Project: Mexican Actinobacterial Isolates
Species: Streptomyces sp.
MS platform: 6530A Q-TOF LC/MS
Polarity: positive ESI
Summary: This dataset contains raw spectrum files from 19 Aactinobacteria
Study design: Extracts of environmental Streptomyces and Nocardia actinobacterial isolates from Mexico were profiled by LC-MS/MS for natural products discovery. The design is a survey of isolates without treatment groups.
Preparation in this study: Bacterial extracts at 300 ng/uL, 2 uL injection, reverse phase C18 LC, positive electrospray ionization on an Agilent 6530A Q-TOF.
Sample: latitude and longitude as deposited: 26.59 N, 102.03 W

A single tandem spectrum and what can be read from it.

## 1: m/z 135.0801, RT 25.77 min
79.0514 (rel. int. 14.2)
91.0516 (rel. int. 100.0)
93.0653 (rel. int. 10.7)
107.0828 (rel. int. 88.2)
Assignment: Ion formula C9H11O+; adduct and structure open. This scan alone may not settle the call. Much of the strong signal is not assigned to this ion.
